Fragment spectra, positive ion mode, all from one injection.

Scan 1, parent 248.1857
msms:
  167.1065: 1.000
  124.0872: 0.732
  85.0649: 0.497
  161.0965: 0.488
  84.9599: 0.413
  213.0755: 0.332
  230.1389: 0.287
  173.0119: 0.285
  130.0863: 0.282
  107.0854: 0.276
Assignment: Ion formula probably C12H26NO4+. It comes off at 0.5 min.
Fragment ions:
167.1065 C10H15O2+
107.0854 C8H11+
85.0649 C5H9O+

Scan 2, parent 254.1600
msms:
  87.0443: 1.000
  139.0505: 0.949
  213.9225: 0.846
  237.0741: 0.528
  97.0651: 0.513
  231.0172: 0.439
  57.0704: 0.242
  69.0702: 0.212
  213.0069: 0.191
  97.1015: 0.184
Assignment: Ion C10H24NO6+, likely [M+NH4]+ of C10H20O6; structure open. This scan alone may not settle the call. It comes off at 0.5 min.
Fragment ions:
97.1015 C7H13+
97.0651 C6H9O+
87.0443 C4H7O2+
69.0702 C5H9+
57.0704 C4H9+

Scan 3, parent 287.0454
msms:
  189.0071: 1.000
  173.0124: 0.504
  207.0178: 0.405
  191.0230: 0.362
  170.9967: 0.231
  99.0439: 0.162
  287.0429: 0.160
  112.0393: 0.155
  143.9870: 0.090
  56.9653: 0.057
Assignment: Candidate ion formulas, none certain: C9H11N4O5S+ 0.08. By mass alone: 112.0393 C5H6NO2+. It comes off at 0.5 min.

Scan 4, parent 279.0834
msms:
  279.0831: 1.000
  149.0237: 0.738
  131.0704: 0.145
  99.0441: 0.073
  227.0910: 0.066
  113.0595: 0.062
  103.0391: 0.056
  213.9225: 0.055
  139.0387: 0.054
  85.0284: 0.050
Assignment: Ion formula probably C12H16NaO6+. It comes off at 0.5 min.
Fragment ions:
279.0831 C12H16NaO6+ (precursor)
227.0910 C11H15O5+
149.0237 C8H5O3+
139.0387 C7H7O3+
131.0704 C6H11O3+
113.0595 C6H9O2+
103.0391 C4H7O3+
99.0441 C5H7O2+
85.0284 C4H5O2+

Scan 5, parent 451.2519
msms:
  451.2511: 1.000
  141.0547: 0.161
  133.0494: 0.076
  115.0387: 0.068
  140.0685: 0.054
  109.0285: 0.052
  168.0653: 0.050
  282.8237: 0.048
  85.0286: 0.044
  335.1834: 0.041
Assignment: By mass alone: 115.0387 C5H7O3+, 85.0286 C4H5O2+. It comes off at 0.5 min.

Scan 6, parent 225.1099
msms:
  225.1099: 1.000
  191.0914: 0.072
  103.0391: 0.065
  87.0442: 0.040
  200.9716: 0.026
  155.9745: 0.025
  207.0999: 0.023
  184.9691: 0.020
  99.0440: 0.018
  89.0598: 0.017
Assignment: Ion C10H18NaO4+, likely [M+Na]+ of C10H18O4; structure open. It comes off at 0.5 min.

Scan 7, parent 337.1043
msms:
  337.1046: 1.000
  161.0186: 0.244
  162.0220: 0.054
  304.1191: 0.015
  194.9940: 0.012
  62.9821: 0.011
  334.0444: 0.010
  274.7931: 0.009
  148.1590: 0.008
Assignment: Ion formula probably C18H18NaO5+. This scan alone may not settle the call. It comes off at 0.5 min.

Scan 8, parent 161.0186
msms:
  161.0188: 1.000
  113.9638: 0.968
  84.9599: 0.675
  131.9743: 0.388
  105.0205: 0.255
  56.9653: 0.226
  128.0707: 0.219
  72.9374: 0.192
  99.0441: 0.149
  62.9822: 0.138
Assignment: No annotation. It comes off at 0.5 min.

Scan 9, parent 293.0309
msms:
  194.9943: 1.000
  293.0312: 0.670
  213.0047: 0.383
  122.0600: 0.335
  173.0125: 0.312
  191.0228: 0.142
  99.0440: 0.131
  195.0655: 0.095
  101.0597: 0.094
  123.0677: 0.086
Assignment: No annotation. It comes off at 0.5 min.

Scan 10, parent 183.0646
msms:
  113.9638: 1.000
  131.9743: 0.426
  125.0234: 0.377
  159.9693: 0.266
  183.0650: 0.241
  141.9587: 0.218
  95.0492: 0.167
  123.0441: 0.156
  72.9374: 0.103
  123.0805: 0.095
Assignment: Ion C9H11O4+, likely [M+H]+ of C9H10O4; structure open. Some main peaks are unassigned, so the spectrum may be mixed. It comes off at 0.5 min.

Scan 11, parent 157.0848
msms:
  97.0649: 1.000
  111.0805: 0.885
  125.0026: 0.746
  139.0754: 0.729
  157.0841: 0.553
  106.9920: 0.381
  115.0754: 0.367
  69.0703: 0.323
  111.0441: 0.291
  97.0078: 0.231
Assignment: Losses from the precursor: H2O to 139.0754, C2H2O to 115.0754, CH2O2 to 111.0805, C2H4O2 to 97.0649. By mass alone: 69.0703 C5H9+. It comes off at 0.5 min.

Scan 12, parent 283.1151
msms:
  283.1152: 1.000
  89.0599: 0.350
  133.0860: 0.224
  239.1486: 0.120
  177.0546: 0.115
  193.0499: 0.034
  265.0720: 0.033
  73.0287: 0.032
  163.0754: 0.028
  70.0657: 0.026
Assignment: Ion formula probably C12H20NaO6+. It comes off at 0.6 min.
Fragment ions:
283.1152 C12H20NaO6+ (precursor)
177.0546 C10H9O3+
163.0754 C10H11O2+
133.0860 C6H13O3+
89.0599 C4H9O2+
73.0287 C3H5O2+

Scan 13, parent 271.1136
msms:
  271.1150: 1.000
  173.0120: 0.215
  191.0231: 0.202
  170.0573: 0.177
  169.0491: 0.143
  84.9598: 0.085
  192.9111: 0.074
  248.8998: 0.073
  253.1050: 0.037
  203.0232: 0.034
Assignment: Unassigned. It comes off at 0.5 min.

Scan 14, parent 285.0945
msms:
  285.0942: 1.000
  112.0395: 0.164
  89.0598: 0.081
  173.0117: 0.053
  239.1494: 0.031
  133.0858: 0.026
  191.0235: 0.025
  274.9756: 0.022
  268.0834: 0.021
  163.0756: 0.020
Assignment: Ion formula probably C11H18NaO7+. This ion alone may not settle the call. It comes off at 0.5 min.

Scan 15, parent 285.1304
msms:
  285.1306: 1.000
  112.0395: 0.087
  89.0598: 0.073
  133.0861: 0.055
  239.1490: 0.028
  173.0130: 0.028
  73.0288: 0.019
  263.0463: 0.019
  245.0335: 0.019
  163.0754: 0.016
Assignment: By mass alone: 112.0395 C5H6NO2+, 89.0598 C4H9O2+, 73.0288 C3H5O2+. Possible markers: 89.0598 (polyethylene glycol unit). It comes off at 0.5 min.

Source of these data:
Species: Homo sapiens
Acquired on: Q Exactive
Time: day 3
Material: arm skin swab
Extract: ethanol-water (9:1)
Method: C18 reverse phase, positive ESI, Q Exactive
Tags: SEED, untargeted metabolomics, fecal
MassIVE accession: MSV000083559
